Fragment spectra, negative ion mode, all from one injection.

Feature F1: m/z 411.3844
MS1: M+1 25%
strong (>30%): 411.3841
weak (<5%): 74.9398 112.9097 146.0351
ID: Best ion formula, uncertain: C26H51O3-. It comes off at 861 s. Energy setting: 21.5.

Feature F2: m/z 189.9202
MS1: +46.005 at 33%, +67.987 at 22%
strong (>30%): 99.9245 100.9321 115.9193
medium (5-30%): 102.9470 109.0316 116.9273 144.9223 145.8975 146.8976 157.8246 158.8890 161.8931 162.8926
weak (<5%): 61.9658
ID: Likely inorganic or metal-containing ion. (p = 0.80). It comes off at 874 s. Energy setting: 21.5.

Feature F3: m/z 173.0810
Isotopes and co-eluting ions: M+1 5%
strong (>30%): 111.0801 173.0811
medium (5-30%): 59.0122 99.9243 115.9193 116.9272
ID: Likely inorganic or metal-containing ion. This scan alone may not settle the call. (p = 0.78). It comes off at 862 s. Energy setting: 21.5.

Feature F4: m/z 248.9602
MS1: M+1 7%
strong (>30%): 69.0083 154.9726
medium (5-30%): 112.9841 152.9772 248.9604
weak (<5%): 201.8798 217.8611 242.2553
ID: Likely inorganic or metal-containing ion. (p = 0.80). It comes off at 864 s. Energy setting: 21.5.

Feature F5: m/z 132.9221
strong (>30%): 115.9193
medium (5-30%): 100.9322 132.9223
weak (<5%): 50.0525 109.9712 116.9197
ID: Likely inorganic or metal-containing ion. This scan alone may not settle the call. (p = 0.78). It comes off at 870 s. Energy setting: 21.5.

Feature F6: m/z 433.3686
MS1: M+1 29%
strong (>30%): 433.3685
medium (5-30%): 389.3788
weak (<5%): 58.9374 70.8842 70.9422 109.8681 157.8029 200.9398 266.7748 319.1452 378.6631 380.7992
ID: Best ion formula, uncertain: C28H49O3-. It comes off at 866 s. Energy setting: 21.5.

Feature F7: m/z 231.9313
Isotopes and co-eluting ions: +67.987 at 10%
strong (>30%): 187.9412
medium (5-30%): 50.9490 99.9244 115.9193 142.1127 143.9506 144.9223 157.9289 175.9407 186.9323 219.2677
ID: Likely inorganic or metal-containing ion. (p = 0.80). It comes off at 863 s. Energy setting: 21.5.

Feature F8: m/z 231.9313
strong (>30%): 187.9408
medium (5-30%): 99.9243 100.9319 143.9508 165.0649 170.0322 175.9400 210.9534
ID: Likely inorganic or metal-containing ion. (p = 0.80). It comes off at 874 s. Energy setting: 21.5.

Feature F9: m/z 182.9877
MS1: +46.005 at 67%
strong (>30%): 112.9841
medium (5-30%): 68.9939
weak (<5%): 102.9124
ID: Likely inorganic or metal-containing ion. This scan alone may not settle the call. (p = 0.78). It comes off at 862 s. Energy setting: 21.5.

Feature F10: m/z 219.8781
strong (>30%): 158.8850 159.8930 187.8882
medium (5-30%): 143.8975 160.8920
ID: Likely inorganic or metal-containing ion. (p = 0.80). It comes off at 872 s. Energy setting: 21.5.

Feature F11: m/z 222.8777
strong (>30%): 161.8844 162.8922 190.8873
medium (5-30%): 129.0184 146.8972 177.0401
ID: Likely inorganic or metal-containing ion. (p = 0.80). It comes off at 876 s. Energy setting: 21.5.

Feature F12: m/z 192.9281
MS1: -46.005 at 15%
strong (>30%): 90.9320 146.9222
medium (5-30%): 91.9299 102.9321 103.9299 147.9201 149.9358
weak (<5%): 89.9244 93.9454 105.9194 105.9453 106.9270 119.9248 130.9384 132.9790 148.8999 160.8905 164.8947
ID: Likely inorganic or metal-containing ion. (p = 0.80). It comes off at 863 s. Energy setting: 21.5.

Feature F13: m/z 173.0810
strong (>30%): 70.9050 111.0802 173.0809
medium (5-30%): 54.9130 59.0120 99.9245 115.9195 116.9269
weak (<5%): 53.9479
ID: Likely inorganic or metal-containing ion. This scan alone may not settle the call. (p = 0.78). It comes off at 873 s. Energy setting: 21.5.

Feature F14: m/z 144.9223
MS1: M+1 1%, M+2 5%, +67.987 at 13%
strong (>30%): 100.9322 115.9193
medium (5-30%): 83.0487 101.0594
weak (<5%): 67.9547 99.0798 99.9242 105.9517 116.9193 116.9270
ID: Likely inorganic or metal-containing ion. (p = 0.80). It comes off at 869 s. Energy setting: 21.5.

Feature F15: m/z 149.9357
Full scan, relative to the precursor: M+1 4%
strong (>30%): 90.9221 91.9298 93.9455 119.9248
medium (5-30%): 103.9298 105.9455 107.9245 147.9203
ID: Likely inorganic or metal-containing ion. (p = 0.80). It comes off at 864 s. Energy setting: 21.5.

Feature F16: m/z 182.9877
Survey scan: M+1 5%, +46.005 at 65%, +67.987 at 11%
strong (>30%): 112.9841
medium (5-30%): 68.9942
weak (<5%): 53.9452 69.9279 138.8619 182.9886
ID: Likely inorganic or metal-containing ion. (p = 0.65). It comes off at 873 s. Energy setting: 21.5.

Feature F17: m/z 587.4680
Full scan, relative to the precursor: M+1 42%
strong (>30%): 587.4678 [C37H63O5- precursor]
weak (<5%): 231.9033 257.8400 543.4792 [C36H63O3- loss of CO2]
ID: Best ion formula, uncertain: C37H63O5-. (p = 0.75). It comes off at 874 s. Energy setting: 21.5.

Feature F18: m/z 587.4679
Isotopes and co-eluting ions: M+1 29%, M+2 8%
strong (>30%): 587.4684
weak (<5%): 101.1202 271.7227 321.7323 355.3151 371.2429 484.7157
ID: Best ion formula, uncertain: C37H63O5-. This scan alone may not settle the call. It comes off at 864 s. Energy setting: 21.5.

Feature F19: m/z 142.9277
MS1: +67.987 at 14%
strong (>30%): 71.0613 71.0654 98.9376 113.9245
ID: Likely inorganic or metal-containing ion. This scan alone may not settle the call. (p = 0.78). It comes off at 876 s. Energy setting: 21.5.

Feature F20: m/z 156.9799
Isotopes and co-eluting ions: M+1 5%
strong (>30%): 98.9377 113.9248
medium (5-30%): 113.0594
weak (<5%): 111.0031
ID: Likely inorganic or metal-containing ion. (p = 0.80). It comes off at 869 s. Energy setting: 21.5.

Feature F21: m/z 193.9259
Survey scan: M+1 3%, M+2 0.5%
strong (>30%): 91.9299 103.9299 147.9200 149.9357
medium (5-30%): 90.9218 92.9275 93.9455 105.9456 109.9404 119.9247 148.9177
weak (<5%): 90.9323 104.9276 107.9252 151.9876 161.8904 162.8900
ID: Likely inorganic or metal-containing ion. (p = 0.80). It comes off at 872 s. Energy setting: 21.5.

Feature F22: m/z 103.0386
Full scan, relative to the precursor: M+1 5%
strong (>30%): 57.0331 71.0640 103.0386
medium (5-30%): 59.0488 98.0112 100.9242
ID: Neutral losses: CO2 to 59.0488, CH2O2 to 57.0331. It comes off at 864 s. Energy setting: 21.5.

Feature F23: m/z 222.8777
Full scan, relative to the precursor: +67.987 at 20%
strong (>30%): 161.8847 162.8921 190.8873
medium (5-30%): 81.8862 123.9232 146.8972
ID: Likely inorganic or metal-containing ion. (p = 0.80). It comes off at 865 s. Energy setting: 21.5.

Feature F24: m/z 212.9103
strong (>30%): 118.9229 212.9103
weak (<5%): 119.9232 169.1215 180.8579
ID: Likely inorganic or metal-containing ion. (p = 0.80). It comes off at 869 s. Energy setting: 21.5.

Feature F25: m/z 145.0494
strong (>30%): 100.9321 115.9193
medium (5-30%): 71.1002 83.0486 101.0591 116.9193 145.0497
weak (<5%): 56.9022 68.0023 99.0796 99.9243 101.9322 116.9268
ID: Likely inorganic or metal-containing ion. (p = 0.80) The spectrum may be mixed. It comes off at 869 s. Energy setting: 21.5.

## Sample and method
Source: Solanum lycopersicum
Mass spectrometer: Thermo Q Exactive Plus Orbitrap
Sample metadata: extract: isopropanol/chloroform/methanol lipid extraction; material: roots; treatment: control (no waterlogging); method: C30 reversed phase, negative mode; strain: Moneymaker; chromatography: Reversed phase; Thermo Accucore C30 (150 x 2.1mm,2.6um)
Title: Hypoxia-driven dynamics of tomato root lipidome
